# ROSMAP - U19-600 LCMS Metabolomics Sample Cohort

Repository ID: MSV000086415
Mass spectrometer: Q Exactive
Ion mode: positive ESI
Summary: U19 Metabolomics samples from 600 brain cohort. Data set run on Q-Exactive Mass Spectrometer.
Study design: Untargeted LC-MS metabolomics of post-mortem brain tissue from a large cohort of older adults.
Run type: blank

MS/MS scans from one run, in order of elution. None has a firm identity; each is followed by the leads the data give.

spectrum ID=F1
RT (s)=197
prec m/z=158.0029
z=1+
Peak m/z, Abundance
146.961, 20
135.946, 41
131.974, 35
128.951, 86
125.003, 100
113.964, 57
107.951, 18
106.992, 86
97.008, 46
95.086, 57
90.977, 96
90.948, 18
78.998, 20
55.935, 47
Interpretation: Not annotated.

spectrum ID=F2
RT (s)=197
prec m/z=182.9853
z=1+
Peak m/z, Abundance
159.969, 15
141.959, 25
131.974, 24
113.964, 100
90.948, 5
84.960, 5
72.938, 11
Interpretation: Likely inorganic or metal-containing ion. Confidence 0.80.

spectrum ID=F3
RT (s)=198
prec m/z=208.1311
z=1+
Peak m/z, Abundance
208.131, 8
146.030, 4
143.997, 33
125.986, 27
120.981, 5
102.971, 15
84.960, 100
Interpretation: Composition C10H19NNaO2+; not identified further. Another ion of the same compound would help confirm this. Much of the strong signal is not assigned to this ion.

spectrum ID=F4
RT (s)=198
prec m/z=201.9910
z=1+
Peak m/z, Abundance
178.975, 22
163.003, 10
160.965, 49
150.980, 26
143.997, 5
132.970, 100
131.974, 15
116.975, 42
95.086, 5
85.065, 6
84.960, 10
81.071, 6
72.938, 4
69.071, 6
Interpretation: Likely inorganic or metal-containing ion. Confidence 0.80.

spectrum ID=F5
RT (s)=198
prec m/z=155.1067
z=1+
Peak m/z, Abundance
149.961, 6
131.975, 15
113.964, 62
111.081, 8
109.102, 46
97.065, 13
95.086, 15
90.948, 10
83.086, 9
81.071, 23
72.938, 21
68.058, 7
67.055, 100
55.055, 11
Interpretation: C9H15O2+; most likely C9H14O2 as [M+H]+. No structure assigned. Confidence 0.89.
Assigned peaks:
111.081 = C7H11O+ (loss of C2H4O)
109.102 = C8H13+ (loss of CH2O2)
97.065 = C6H9O+ (loss of C3H6O)
95.086 = C7H11+ (loss of C2H4O2)
83.086 = C6H11+ (loss of C3H4O2)
81.071 = C6H9+ (loss of C3H6O2)
67.055 = C5H7+ (loss of C4H8O2)
55.055 = C4H7+

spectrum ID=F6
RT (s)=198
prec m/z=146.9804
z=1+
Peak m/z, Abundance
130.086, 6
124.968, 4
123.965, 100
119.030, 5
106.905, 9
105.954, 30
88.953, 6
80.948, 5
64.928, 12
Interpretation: Likely inorganic or metal-containing ion. Confidence 0.80.

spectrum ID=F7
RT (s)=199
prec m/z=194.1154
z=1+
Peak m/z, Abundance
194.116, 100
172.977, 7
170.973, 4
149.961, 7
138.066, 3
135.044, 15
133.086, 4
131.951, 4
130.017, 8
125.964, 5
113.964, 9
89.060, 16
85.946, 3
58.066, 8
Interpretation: Likely inorganic or metal-containing ion. This scan alone may not settle the call. Confidence 0.78.

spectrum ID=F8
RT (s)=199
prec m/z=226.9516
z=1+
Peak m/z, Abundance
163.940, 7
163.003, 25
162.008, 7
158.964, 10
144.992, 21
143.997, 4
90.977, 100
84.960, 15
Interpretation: Likely inorganic or metal-containing ion. Confidence 0.80.

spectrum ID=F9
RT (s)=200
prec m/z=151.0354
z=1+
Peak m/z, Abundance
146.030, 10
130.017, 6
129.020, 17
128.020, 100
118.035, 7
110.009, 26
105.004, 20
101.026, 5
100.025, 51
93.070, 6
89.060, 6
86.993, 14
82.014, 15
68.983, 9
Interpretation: Probably not a sample metabolite as such: magnesium adduct ion, MgC5H7N2O2+. Confidence 0.79.

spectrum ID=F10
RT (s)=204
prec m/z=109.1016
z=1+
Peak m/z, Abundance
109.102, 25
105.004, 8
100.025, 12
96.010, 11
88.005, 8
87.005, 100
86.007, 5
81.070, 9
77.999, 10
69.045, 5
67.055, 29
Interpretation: Composition C8H13+; not identified further. Possibly formed in the source. Much of the strong signal is not assigned to this ion.

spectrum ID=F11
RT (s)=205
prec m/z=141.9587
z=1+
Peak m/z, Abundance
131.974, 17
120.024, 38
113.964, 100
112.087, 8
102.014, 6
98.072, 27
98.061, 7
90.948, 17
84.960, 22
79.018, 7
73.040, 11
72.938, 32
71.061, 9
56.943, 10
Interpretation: Probably not a sample metabolite as such: iron adduct ion, FeC3H4NO2+. Confidence 0.97.

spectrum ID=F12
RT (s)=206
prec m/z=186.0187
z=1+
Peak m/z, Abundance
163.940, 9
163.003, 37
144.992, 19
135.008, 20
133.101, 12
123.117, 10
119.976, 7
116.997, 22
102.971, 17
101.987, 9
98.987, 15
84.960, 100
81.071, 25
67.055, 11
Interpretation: Unknown.

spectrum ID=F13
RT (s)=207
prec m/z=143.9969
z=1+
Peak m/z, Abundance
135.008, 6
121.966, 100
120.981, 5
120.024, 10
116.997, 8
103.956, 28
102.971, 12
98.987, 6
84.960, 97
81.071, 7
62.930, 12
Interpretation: Likely inorganic or metal-containing ion. This scan alone may not settle the call. Confidence 0.78.

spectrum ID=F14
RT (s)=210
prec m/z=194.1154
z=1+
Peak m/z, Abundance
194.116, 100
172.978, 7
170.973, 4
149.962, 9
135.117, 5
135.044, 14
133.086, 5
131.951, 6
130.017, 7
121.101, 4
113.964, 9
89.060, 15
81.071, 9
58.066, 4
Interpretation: Likely inorganic or metal-containing ion. This scan alone may not settle the call. Confidence 0.78.

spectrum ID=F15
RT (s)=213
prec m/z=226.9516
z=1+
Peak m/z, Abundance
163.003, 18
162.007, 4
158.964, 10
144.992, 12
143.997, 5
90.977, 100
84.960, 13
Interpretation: Likely inorganic or metal-containing ion. Confidence 0.80.

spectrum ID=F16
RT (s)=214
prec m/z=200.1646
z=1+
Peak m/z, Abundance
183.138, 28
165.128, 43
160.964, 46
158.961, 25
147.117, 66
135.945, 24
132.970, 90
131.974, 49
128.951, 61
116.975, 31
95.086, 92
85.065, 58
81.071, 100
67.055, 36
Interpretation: Best ion formula, uncertain: C11H22NO2+. This scan alone may not settle the call. Confidence 0.86.
Assigned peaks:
183.138 = C11H19O2+ (loss of NH3)
165.128 = C11H17O+ (loss of H2O + NH3)
147.117 = C11H15+ (loss of 2 H2O + NH3)
95.086 = C7H11+
85.065 = C5H9O+
81.071 = C6H9+
67.055 = C5H7+

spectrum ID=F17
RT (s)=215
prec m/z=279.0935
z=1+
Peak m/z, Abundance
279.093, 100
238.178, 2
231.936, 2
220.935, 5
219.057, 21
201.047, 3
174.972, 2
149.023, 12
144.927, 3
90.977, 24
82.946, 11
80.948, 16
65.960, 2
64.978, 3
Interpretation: Composition C18H16OP+; not identified further. This scan alone may not settle the call.

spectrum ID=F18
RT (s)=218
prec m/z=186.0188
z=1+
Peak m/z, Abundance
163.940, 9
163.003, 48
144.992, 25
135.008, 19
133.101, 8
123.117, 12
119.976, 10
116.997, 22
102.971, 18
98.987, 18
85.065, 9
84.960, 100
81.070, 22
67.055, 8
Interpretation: Unassigned.

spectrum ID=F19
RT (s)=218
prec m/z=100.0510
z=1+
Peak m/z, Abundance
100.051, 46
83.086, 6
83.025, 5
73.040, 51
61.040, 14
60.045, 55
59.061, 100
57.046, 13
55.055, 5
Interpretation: Best ion formula, uncertain: C3H6N3O+. This spectrum alone may not be enough to confirm it. Confidence 0.69.
Assigned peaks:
100.051 = C3H6N3O+ precursor
83.025 = C3H3N2O+ (loss of NH3)
73.040 = C2H5N2O+ (loss of HCN)
60.045 = C2H6NO+ (loss of CN2)
57.046 = C2H5N2+ (loss of HNCO)
Chance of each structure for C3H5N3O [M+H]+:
cyanomethylurea, N#CCNC(N)=O, p=0.11
5-amino-1H-imidazol-4-ol, Nc1[nH]cnc1O, p=0.04
N=C1OC(=N)C1N (in silico), p=0.04
4-amino-1,3-dihydroimidazol-2-one, Nc1c[nH]c(=O)[nH]1, p=0.03
2,5-dihydro-1H-1,3,5-triazin-6-one, O=C1NC=NCN1, p=0.03
none of these, p=0.75

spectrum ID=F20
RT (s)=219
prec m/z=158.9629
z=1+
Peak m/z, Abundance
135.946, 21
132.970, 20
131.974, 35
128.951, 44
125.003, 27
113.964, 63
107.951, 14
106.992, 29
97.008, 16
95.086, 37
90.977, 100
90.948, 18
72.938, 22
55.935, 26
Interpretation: Likely inorganic or metal-containing ion. Confidence 0.80.

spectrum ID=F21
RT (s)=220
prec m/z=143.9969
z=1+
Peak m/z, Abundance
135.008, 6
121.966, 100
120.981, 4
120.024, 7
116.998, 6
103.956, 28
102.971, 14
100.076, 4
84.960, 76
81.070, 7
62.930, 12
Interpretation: Likely inorganic or metal-containing ion. This scan alone may not settle the call. Confidence 0.78.

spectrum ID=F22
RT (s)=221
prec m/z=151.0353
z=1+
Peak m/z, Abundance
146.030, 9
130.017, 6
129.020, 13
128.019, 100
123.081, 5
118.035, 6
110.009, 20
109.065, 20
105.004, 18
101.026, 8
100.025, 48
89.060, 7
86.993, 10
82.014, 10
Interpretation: Probably not a sample metabolite as such: magnesium adduct ion, MgC5H7N2O2+. Confidence 0.79.

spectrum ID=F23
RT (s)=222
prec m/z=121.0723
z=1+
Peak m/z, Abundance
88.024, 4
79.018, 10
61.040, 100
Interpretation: Best ion formula, uncertain: C2H9N4O2+. Confidence 0.90.

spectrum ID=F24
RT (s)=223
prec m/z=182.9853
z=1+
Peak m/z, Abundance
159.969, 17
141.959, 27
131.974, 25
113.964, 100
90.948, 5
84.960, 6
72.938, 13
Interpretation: Likely inorganic or metal-containing ion. Confidence 0.80.

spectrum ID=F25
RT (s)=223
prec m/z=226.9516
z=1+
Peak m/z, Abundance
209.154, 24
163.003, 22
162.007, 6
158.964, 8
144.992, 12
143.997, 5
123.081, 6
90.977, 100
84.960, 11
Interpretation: Likely inorganic or metal-containing ion. Confidence 0.80.

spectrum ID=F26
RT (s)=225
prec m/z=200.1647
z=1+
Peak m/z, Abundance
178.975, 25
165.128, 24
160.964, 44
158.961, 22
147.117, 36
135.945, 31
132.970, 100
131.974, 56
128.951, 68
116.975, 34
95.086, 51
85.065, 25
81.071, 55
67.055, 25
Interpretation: Best ion formula, uncertain: C11H22NO2+. Much of the strong signal is not assigned to this ion.

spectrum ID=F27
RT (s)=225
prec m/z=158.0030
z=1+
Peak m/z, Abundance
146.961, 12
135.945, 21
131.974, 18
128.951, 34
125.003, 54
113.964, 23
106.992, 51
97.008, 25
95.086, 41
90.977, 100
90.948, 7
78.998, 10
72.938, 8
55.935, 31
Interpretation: Not annotated.

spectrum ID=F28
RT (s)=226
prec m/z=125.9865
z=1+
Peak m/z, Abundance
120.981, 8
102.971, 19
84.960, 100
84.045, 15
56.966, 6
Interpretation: Probably not a sample metabolite as such: calcium adduct ion, CaC3H4NO2+. Confidence 0.65.

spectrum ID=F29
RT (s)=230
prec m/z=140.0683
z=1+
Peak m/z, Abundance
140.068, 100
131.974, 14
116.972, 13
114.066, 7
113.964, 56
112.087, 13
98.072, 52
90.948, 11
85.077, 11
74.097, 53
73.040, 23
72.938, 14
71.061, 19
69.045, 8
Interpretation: By mass alone: 98.072 C4H8N3+, 73.040 C2H5N2O+, 71.061 C3H7N2+, 69.045 C3H5N2+.
